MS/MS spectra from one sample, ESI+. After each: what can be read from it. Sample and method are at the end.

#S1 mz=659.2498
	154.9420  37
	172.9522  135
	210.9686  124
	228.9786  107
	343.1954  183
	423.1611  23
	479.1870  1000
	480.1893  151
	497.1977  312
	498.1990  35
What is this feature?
Mass differences fit C6H10O5 to 497.1977, C6H12O6 to 479.1870. Formula candidates: C32H46NaO9P2+ (score 0.10, explains 94%). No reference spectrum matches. Elutes at 5.9 min.

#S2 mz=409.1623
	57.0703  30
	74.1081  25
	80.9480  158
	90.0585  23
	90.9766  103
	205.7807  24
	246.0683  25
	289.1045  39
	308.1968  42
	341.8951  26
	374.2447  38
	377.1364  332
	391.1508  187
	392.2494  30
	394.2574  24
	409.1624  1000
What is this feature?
Likely formula C22H26O6 ([M+Na]+, ion C22H26NaO6+). Elutes at 5.9 min.
Fragment ions: m/z 57.0703 C4H9+ | m/z 289.1045 C14H18NaO5+ (C8H8O lost) | m/z 377.1364 C21H22NaO5+ (CH4O lost) | m/z 391.1508 C22H24NaO5+ (H2O lost) | m/z 409.1624 C22H26NaO6+ (precursor)

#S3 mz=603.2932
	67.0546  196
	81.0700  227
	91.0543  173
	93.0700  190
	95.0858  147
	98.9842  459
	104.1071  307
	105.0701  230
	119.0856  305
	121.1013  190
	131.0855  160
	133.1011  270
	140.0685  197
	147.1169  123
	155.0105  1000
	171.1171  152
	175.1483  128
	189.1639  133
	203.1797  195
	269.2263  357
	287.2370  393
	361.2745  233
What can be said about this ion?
Tentative composition C29H48O11P+. Elutes at 5.9 min.
Fragment ions: m/z 67.0546 C5H7+ | m/z 81.0700 C6H9+ | m/z 91.0543 C7H7+ | m/z 93.0700 C7H9+ | m/z 95.0858 C7H11+ | m/z 98.9842 H4O4P+ | m/z 105.0701 C8H9+ | m/z 119.0856 C9H11+ | m/z 121.1013 C9H13+ | m/z 131.0855 C10H11+ | m/z 133.1011 C10H13+ | m/z 147.1169 C11H15+ | m/z 155.0105 C3H8O5P+ | m/z 171.1171 C13H15+ | m/z 175.1483 C13H19+ | m/z 189.1639 C14H21+ | m/z 203.1797 C15H23+ | m/z 269.2263 C20H29+ | m/z 287.2370 C20H31O+ | m/z 361.2745 C23H37O3+
